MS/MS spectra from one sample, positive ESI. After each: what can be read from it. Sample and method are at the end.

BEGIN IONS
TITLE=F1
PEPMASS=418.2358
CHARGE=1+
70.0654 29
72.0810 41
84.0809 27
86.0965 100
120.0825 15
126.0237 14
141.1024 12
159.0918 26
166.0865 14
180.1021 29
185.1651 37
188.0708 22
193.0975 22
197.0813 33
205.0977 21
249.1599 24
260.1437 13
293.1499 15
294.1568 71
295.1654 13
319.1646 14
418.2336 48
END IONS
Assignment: Low-mass fragments fit 159.0918 C10H11N2+, 86.0965 C5H12N+, 84.0809 C5H10N+, 72.0810 C4H10N+, 70.0654 C4H8N+. Possible markers: 159.0918 (tryptophan immonium), 86.0965 (leucine or isoleucine immonium), 84.0809 (lysine or pipecolate immonium). No confident formula. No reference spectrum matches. RT 166 s.

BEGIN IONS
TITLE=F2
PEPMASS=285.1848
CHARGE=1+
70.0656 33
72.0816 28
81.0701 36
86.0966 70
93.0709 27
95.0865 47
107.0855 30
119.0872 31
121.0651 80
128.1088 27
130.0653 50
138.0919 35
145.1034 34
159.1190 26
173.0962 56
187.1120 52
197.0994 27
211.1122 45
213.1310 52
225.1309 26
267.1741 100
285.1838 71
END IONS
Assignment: Mass differences fit H2O to 267.1741. Low-mass fragments fit 107.0855 C8H11+, 95.0865 C7H11+, 93.0709 C7H9+, 86.0966 C5H12N+, 81.0701 C6H9+, 72.0816 C4H10N+, 70.0656 C4H8N+. Possible markers: 86.0966 (leucine or isoleucine immonium), 70.0656 (proline immonium). No confident formula. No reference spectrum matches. RT 172 s.

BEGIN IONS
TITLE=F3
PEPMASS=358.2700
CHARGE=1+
70.0654 4
72.0811 3
86.0965 100 C5H12N+
87.0998 6
126.0221 20
132.1021 4
137.0600 18 C8H9O2+
187.1456 3
199.1808 46 C11H23N2O+
200.1842 7
227.1754 20 C12H23N2O2+
228.1785 3
245.1857 7 C12H25N2O3+
END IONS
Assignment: Ion C18H36N3O4+, likely [M+H]+ of C18H35N3O4; structure open. RT 168 s.
Possible structures for C18H35N3O4 [M+H]+ (probability): 0.15 Leu-leu-leu, CC(C)CC(N)C(=O)NC(CC(C)C)C(=O)NC(CC(C)C)C(=O)O; 0.04 Ile-Ile-Ile, CCC(C)C(N)C(=O)NC(C(=O)NC(C(=O)O)C(C)CC)C(C)CC; 0.81 something else

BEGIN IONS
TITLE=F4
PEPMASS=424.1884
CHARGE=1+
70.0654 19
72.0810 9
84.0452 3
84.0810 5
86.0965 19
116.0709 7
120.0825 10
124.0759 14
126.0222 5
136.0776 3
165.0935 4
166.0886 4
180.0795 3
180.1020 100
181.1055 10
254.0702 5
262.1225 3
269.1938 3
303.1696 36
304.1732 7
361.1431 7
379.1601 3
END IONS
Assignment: Low-mass fragments fit 116.0709 C5H10NO2+, 86.0965 C5H12N+, 72.0810 C4H10N+, 70.0654 C4H8N+. Possible markers: 86.0965 (leucine or isoleucine immonium), 70.0654 (proline immonium). No confident formula. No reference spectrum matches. RT 170 s.

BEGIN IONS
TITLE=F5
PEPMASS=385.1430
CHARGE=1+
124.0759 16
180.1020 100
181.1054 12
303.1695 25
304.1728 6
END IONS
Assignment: Candidate ion formulas, none certain: C17H25N2O6S+, score 0.23. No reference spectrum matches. RT 164 s.

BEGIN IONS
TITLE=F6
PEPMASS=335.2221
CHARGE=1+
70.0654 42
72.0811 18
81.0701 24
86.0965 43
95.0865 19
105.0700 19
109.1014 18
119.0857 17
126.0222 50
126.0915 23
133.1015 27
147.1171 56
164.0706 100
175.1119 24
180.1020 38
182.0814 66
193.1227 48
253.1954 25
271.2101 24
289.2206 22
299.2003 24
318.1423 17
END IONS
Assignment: Mass differences fit 2 H2O to 299.2003. Low-mass fragments fit 147.1171 C11H15+, 133.1015 C10H13+, 119.0857 C9H11+, 109.1014 C8H13+, 105.0700 C8H9+, 95.0865 C7H11+, 86.0965 C5H12N+, 81.0701 C6H9+, 72.0811 C4H10N+, 70.0654 C4H8N+. Possible markers: 86.0965 (leucine or isoleucine immonium), 70.0654 (proline immonium). No confident formula. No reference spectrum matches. RT 169 s.

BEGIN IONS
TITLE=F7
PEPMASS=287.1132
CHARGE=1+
81.0700 7 C6H9+
86.0965 12
95.0857 6 C7H11+
105.0712 5
130.0654 83 C9H8N+
131.0687 12
145.1031 6
147.1186 5
157.0779 8
175.0869 100 C10H11N2O+
176.0906 15
184.0873 6 C11H10N3+
186.1028 16 C11H12N3+
213.0547 15
217.1223 6
230.0924 71 C12H12N3O2+ loss of C2H3NO
231.0959 13
243.0881 9 C12H11N4O2+ loss of C2H4O
257.1035 9 C13H13N4O2+ loss of CH2O
269.1940 8
273.0977 22 C13H13N4O3+ loss of CH2
287.1099 6
END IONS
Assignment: Best ion formula, uncertain: C14H15N4O3+. RT 166 s.

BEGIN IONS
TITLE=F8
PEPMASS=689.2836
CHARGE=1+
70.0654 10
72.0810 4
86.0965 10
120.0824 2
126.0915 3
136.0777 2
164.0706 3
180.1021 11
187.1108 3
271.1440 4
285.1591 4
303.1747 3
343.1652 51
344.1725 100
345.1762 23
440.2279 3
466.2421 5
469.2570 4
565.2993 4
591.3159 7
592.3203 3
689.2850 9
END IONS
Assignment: Low-mass fragments fit 86.0965 C5H12N+, 70.0654 C4H8N+. No confident formula. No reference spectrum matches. RT 171 s.

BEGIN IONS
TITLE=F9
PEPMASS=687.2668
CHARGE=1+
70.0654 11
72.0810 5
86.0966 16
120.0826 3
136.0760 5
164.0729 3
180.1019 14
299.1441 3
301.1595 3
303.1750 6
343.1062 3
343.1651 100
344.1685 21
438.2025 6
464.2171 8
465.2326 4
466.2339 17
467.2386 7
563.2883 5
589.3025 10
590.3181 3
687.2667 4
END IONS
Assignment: Low-mass fragments fit 86.0966 C5H12N+, 70.0654 C4H8N+. Possible markers: 86.0966 (leucine or isoleucine immonium). No confident formula. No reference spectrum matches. RT 166 s.

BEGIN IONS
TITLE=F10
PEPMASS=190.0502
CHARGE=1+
73.0650 2
101.0598 2
139.9824 2
144.0446 2
162.0550 100 C9H8NO2+ loss of CO
163.0585 12
167.9770 4
190.0501 77 C10H8NO3+ precursor
END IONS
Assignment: [M+H]+ of C10H7NO3, probably Kynurenic acid, O=C(O)c1cc(=O)c2ccccc2[nH]1. RT 164 s.
Possible structures for C10H7NO3 [M+H]+ (probability): 0.78 Kynurenic acid, O=C(O)c1cc(=O)c2ccccc2[nH]1; 0.05 8-hydroxy-2-quinolinecarboxylic acid, O=C(O)c1ccc2cccc(O)c2n1; 0.17 something else

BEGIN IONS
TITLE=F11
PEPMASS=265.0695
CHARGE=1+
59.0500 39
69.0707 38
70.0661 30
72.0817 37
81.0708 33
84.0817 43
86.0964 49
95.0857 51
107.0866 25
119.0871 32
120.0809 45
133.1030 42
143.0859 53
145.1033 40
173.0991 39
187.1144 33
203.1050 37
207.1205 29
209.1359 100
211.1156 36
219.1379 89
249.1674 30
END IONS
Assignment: Low-mass fragments fit 107.0866 C8H11+, 95.0857 C7H11+, 86.0964 C5H12N+, 84.0817 C5H10N+, 81.0708 C6H9+, 72.0817 C4H10N+, 70.0661 C4H8N+, 69.0707 C5H9+, 59.0500 C3H7O+. Possible markers: 86.0964 (leucine or isoleucine immonium), 84.0817 (lysine or pipecolate immonium), 70.0661 (proline immonium). No confident formula. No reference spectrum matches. RT 167 s.

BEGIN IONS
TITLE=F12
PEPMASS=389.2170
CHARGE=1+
57.0703 12 C4H9+
70.0654 21 C4H8N+
71.0859 12 C5H11+
72.0811 17 C4H10N+
86.0965 63 C5H12N+
95.0856 10 C7H11+
99.0564 10 C4H7N2O+
116.0708 12 C5H10NO2+
120.0810 14 C8H10N+
126.0221 14
149.0235 100 C8H5O3+
157.1337 24 C8H17N2O+
159.0940 14
167.0363 17
180.1050 9
185.1326 10 C14H17+
187.0896 15
188.0710 46 C11H10NO2+
205.0976 19 C11H13N2O2+
230.1285 10 C13H16N3O+
353.2485 17
371.2654 19
END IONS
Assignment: [M+H]+ of C20H28N4O4; a weak lead is CCC(C)C(NC(=O)C(C)N)C(=O)NC(Cc1c[nH]c2ccccc12)C(=O)O or something close to it. RT 165 s.

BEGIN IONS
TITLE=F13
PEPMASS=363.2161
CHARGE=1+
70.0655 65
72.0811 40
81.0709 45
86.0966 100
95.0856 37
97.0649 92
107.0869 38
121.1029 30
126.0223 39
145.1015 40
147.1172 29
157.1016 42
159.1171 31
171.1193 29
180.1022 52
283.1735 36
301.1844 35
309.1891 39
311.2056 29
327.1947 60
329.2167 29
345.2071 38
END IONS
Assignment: Mass differences fit H2O to 345.2071, 2 H2O to 327.1947. Low-mass fragments fit 159.1171 C12H15+, 157.1016 C12H13+, 147.1172 C11H15+, 145.1015 C11H13+, 95.0856 C7H11+, 86.0966 C5H12N+, 81.0709 C6H9+, 72.0811 C4H10N+, 70.0655 C4H8N+. Possible markers: 86.0966 (leucine or isoleucine immonium), 70.0655 (proline immonium). No confident formula. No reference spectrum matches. RT 167 s.

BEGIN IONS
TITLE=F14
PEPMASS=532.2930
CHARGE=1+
70.0655 72 C4H8N+
72.0811 35 C4H10N+
84.0454 11 C4H6NO+
84.0810 13 C5H10N+
86.0965 100 C5H12N+
116.0708 18 C5H10NO2+
120.0810 31 C8H10N+
126.0221 64 C2H8NO3S+
126.0552 13 C6H8NO2+
136.0779 11
141.1027 13
159.0939 15
180.1046 11 C7H18NO2S+
208.0645 16 C7H14NO4S+
213.1260 14 C15H17O+
213.1651 10 C16H21+
215.1403 12
335.2368 27 C24H31O+
336.2453 11 C24H32O+•
353.2554 10 C17H37O7+
460.2516 15 C26H38NO4S+ loss of H8O4
478.2650 17 C26H40NO5S+ loss of 3 H2O
END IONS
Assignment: Ion C26H46NO8S+, likely [M+H]+ of C26H45NO8S; structure open. Class: Steroids and steroid derivatives. This scan alone may not settle the call. RT 166 s.
Possible structures for C26H45NO8S [M+H]+ (probability): 0.04 CC(CCC(=O)NCCS(=O)(=O)O)C1CCC2(O)C3C(O)CC4CC(O)CC(O)C4(C)C3CCC12C; 0.03 CC(CCC(=O)NCCS(=O)(=O)O)C1CCC2C3C(O)C(O)C4CC(O)CCC4(C)C3CC(O)C12C (in silico); 0.03 CC(CCC(=O)NCCS(=O)(=O)O)C1C(O)CC2C3C(O)C(O)C4CC(O)CCC4(C)C3CCC21C (in silico); 0.90 something else

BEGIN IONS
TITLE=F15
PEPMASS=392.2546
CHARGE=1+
57.0704 5 C4H9+
69.0702 4
70.0654 8 C4H8N+
71.0858 7 C5H11+
72.0811 5 C4H10N+
86.0965 100 C5H12N+
87.1007 5
110.0715 4 C5H8N3+
120.0810 28 C8H10N+
121.1015 4
126.0222 10
149.0235 45 C8H5O3+
150.0269 8
167.0364 4
180.1022 5 C10H14NO2+
199.1809 27 C11H23N2O+
200.1842 3
227.1759 10 C12H23N2O2+
233.1650 13 C14H21N2O+
249.1850 5 C16H25O2+
261.1601 4 C15H21N2O2+
279.1697 6 C15H23N2O3+
END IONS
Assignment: [M+H]+ of C21H33N3O4; a weak lead is Leu-Ile-Phe, CCC(C)C(NC(=O)C(N)CC(C)C)C(=O)NC(Cc1ccccc1)C(=O)O or something close to it. Class: Polypeptides. RT 170 s.

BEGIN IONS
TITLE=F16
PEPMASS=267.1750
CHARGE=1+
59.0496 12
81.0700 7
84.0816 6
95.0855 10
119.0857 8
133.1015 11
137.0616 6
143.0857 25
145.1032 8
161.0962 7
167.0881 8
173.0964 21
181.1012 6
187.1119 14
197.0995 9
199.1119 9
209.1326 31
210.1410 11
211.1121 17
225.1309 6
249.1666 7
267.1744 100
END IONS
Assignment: Mass differences fit C4H8 to 211.1121, C5H8 to 199.1119. Low-mass fragments fit 143.0857 C11H11+, 133.1015 C10H13+, 119.0857 C9H11+, 95.0855 C7H11+, 81.0700 C6H9+, 59.0496 C3H7O+. No confident formula. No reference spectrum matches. RT 168 s.

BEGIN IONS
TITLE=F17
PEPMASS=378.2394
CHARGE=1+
70.0655 15 C4H8N+
72.0811 83 C4H10N+
86.0965 100 C5H12N+
87.0999 5
91.0553 4
95.0858 4 C7H11+
109.1026 4
116.0706 4 C5H10NO2+
120.0810 64 C8H10N+
121.0844 6
126.0222 8
136.0760 4 C8H10NO+
166.0865 10 C9H12NO2+
180.1022 8 C10H14NO2+
185.1651 80 C10H21N2O+
186.1685 10
213.1600 35 C11H21N2O2+
214.1637 5
219.1496 34 C13H19N2O+
220.1563 6
247.1440 10 C14H19N2O2+
279.1698 9 C15H23N2O3+ loss of C5H9NO
END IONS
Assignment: [M+H]+ of C20H31N3O4; a weak lead is Val-Ile-Phe, CCC(C)C(NC(=O)C(N)C(C)C)C(=O)NC(Cc1ccccc1)C(=O)O or something close to it. RT 165 s.
Possible structures for C20H31N3O4 [M+H]+ (probability): 0.19 Val-Leu-Phe, CC(C)CC(NC(=O)C(N)C(C)C)C(=O)NC(Cc1ccccc1)C(=O)O; 0.08 Val-Ile-Phe, CCC(C)C(NC(=O)C(N)C(C)C)C(=O)NC(Cc1ccccc1)C(=O)O; 0.73 something else

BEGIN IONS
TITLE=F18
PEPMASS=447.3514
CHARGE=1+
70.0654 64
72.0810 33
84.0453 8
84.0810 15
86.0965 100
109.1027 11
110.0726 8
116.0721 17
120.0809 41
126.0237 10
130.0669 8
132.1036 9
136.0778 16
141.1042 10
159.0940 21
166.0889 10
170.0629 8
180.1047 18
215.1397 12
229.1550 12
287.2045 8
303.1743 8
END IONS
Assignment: Low-mass fragments fit 120.0809 C8H10N+, 86.0965 C5H12N+, 84.0810 C5H10N+, 84.0453 C4H6NO+, 72.0810 C4H10N+, 70.0654 C4H8N+. Possible markers: 120.0809 (phenylalanine immonium), 86.0965 (leucine or isoleucine immonium), 84.0810 (lysine or pipecolate immonium). No confident formula. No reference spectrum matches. RT 165 s.

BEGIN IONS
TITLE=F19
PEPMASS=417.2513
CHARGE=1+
70.0654 25 C4H8N+
72.0810 100 C4H10N+
86.0965 91 C5H12N+
126.0222 14
127.0868 66 C6H11N2O+
132.0811 15 C9H10N+
159.0918 36 C10H11N2+
166.0888 18
185.1651 49 C10H21N2O+
187.0868 30 C11H11N2O+
188.0710 49 C11H10NO2+
193.0977 32 C10H13N2O2+
205.0974 35 C11H13N2O2+
213.1637 21 C16H21+
249.1595 25 C14H21N2O2+
258.1595 25 C15H20N3O+
286.1540 21 C16H20N3O2+
293.1489 17 C15H21N2O4+
294.1566 75 C15H22N2O4+•
301.1592 20 C20H19N3+•
318.1811 15 C17H24N3O3+ loss of C5H9NO
319.1709 17
END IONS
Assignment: [M+H]+ of C22H32N4O4; a weak lead is CC(C)CC(NC(=O)C(N)C(C)C)C(=O)NC(Cc1c[nH]c2ccccc12)C(=O)O or something close to it. Class: Polypeptides. RT 171 s.
Possible structures for C22H32N4O4 [M+H]+ (probability): 0.14 CC(C)CC(NC(=O)C(N)C(C)C)C(=O)NC(Cc1c[nH]c2ccccc12)C(=O)O; 0.05 CCC(C)C(NC(=O)C(N)C(C)C)C(=O)NC(Cc1c[nH]c2ccccc12)C(=O)O; 0.81 something else

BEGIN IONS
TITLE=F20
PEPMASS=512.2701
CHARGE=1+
70.0654 91 C4H8N+
72.0810 47 C4H10N+
84.0809 15 C5H10N+
86.0965 100 C5H12N+
110.0715 22
116.0720 13
120.0809 42 C8H10N+
126.0222 100 C2H8NO3S+
136.0760 22 C8H10NO+
180.1019 13 C10H14NO2+
185.1326 13 C14H17+
208.0672 23
209.1360 17 C13H21S+
211.1501 13 C13H23S+
215.1396 31
229.1557 15
317.2312 12
333.2204 25 C24H29O+
335.2365 35 C24H31O+
351.2311 20 C24H31O2+
460.2507 13
495.2902 17
END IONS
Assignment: Best ion formula, uncertain: C26H42NO7S+. This scan alone may not settle the call. RT 163 s.

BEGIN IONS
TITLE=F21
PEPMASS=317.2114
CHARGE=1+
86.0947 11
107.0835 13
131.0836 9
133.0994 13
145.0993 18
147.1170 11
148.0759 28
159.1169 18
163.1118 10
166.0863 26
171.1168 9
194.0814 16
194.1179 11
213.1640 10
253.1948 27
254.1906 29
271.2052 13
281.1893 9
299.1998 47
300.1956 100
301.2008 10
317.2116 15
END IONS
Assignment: Mass differences fit H2O to 299.1998, CH2O2 to 271.2052, CH2O2 + H2O to 253.1948. Low-mass fragments fit 171.1168 C13H15+, 159.1169 C12H15+, 147.1170 C11H15+. No confident formula. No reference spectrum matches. RT 169 s.

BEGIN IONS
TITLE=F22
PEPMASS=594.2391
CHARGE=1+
70.0655 77 C4H8N+
72.0811 30 C4H10N+
86.0965 99 C5H12N+
116.0723 14
120.0809 42 C8H10N+
126.0222 100 C2H8NO3S+
136.0761 30 C8H10NO+
180.1023 23 C10H14NO2+
208.0638 55 C7H14NO4S+
215.1425 15 C15H19O+
225.1307 13 C13H21OS+
253.1614 13 C15H25OS+
333.2214 62 C24H29O+
334.2304 14
335.2356 34 C24H31O+
337.2576 14
458.2369 43
459.2462 14
460.2596 16
462.2731 15
476.2570 18
478.2703 17
END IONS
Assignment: Ion C26H44NO10S2+, likely [M+H]+ of C26H43NO10S2; structure open. Another ion of the same compound would help confirm this. RT 166 s.

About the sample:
Organism or sample type: Mus musculus
Acquired on: Q-Exactive
Preparation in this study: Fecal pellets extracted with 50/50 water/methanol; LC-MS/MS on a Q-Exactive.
Sample: extract: 50/50 water/methanol; cage: 3; treatment: room air control; medium: high-fat diet; time: collection 5; material: feces; setting: On counter; dose: 8 weeks; genotype: LDLR knockout; latitude and longitude as deposited: 32.84 N, 117.26 W
Data set: Mouse Fecal Metabolites
